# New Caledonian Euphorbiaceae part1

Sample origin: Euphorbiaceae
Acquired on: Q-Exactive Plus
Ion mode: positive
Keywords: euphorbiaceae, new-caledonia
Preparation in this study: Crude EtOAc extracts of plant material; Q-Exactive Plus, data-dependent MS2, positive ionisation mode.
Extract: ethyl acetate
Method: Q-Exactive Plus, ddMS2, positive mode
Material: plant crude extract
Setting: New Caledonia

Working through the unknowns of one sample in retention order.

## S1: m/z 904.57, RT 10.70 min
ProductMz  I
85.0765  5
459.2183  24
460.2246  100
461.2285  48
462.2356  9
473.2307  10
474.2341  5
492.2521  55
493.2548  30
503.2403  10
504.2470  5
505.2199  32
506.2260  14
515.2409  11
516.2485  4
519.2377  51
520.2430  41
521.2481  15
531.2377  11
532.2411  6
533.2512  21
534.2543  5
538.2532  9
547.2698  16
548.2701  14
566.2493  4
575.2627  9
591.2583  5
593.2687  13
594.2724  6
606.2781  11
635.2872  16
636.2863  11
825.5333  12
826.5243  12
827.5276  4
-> Likely formula C55H74N4O7 ([M+H]+, ion C55H75N4O7+). The selected precursor is its M+1 isotope peak.

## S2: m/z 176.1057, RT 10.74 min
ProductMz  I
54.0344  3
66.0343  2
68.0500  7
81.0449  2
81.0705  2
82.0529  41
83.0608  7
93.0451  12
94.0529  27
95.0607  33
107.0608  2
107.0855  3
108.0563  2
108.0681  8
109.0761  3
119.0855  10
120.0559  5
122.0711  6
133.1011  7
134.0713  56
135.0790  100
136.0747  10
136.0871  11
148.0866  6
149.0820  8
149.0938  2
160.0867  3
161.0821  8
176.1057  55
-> Fragments with one fitting formula: 161.0821 C8H9N4+, 148.0866 C8H10N3+, 136.0871 C7H10N3+, 134.0713 C7H8N3+, 122.0711 C6H8N3+, 120.0559 C6H6N3+, 119.0855 C9H11+, 68.0500 C4H6N+. No formula scored well. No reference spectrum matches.

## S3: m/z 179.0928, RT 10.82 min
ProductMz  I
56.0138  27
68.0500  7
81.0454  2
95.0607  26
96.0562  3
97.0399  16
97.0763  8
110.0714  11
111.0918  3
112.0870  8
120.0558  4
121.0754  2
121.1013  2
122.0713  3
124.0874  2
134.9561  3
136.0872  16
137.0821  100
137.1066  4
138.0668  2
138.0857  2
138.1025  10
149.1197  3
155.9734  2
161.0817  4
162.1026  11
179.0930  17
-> Fragments with one fitting formula: 137.0821 C6H9N4+, 136.0872 C7H10N3+, 112.0870 C5H10N3+, 110.0714 C5H8N3+, 97.0763 C5H9N2+, 97.0399 C4H5N2O+, 95.0607 C5H7N2+, 68.0500 C4H6N+. No formula scored well. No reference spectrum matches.

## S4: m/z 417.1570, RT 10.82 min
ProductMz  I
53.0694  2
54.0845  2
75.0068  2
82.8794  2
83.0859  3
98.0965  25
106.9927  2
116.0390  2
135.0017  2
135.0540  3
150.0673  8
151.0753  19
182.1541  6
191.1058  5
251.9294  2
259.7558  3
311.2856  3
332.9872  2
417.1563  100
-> Fragments with one fitting formula: 98.0965 C6H12N+, 83.0859 C6H11+. No formula scored well. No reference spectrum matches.

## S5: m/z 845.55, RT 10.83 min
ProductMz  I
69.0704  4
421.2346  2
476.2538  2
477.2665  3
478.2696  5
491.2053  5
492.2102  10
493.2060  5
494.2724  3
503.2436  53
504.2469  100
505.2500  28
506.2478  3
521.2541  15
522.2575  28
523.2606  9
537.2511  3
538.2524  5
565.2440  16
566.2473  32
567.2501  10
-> Ion formula probably C53H71N4O5+. The selected precursor is its M+2 isotope peak.

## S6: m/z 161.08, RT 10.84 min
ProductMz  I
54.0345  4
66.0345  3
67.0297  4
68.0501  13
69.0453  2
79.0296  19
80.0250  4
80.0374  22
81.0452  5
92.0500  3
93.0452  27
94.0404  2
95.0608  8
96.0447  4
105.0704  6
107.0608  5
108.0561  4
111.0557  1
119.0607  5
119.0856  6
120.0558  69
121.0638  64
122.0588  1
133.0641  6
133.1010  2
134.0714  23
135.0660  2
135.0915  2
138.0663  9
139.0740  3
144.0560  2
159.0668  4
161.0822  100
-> Fragments with one fitting formula: 108.0561 C5H6N3+, 107.0608 C6H7N2+, 96.0447 C5H6NO+, 95.0608 C5H7N2+, 93.0452 C5H5N2+, 81.0452 C4H5N2+, 79.0296 C4H3N2+, 68.0501 C4H6N+, 67.0297 C3H3N2+, 54.0345 C3H4N+. No formula scored well. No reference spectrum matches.

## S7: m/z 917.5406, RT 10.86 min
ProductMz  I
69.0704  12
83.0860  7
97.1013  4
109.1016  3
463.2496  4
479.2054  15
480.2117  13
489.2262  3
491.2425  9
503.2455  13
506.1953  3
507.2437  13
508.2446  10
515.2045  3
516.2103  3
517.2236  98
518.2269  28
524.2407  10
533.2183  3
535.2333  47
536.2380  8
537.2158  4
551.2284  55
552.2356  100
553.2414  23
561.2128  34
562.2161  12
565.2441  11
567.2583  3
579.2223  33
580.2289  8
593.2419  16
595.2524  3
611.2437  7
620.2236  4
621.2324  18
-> Fragments with one fitting formula: 83.0860 C6H11+, 69.0704 C5H9+. No formula scored well. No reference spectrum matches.

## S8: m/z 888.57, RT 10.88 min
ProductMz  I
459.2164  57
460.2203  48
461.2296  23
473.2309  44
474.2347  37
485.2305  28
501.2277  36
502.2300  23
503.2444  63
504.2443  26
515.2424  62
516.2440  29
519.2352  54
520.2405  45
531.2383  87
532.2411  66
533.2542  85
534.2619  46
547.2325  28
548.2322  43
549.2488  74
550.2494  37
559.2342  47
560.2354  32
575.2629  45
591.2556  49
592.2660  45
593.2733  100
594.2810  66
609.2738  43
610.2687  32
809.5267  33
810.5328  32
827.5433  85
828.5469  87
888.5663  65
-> Likely formula C55H74N4O6 ([M+H]+, ion C55H75N4O6+). The selected precursor is its M+1 isotope peak.

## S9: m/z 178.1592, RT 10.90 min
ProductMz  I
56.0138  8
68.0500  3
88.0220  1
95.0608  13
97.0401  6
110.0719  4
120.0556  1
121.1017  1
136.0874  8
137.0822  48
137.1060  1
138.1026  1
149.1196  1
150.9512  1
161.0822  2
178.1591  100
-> Fragments with one fitting formula: 68.0500 C4H6N+. No formula scored well. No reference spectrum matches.

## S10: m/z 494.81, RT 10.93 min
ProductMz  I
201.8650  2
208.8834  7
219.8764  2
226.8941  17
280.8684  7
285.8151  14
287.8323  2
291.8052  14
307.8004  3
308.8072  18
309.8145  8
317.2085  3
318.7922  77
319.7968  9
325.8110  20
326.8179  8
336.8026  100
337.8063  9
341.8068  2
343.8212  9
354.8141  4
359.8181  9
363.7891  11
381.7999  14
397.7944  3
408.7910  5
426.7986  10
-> Reads as inorganic or metal-containing ion.

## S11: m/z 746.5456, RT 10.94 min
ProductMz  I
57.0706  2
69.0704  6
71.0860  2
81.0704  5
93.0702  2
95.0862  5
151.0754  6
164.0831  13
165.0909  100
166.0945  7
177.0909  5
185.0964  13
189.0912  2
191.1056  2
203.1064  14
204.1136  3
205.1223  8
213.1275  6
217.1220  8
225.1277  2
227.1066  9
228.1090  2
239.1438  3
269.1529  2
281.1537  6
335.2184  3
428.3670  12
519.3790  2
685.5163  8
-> Fragments with one fitting formula: 81.0704 C6H9+, 69.0704 C5H9+. No formula scored well. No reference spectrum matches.

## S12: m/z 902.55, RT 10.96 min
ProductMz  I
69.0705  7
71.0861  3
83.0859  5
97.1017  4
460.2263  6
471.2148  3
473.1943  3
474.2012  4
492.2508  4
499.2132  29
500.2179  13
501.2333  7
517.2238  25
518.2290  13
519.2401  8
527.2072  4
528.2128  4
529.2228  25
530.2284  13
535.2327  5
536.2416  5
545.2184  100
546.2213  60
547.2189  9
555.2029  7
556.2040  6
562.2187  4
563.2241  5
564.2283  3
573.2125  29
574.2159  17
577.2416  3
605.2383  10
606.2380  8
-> Likely formula C55H72N4O7 ([M+H]+, ion C55H73N4O7+). The selected precursor is its M+1 isotope peak.

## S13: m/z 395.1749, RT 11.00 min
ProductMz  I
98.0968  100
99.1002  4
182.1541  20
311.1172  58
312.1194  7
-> Fragments with one fitting formula: 98.0968 C6H12N+. No formula scored well. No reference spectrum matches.
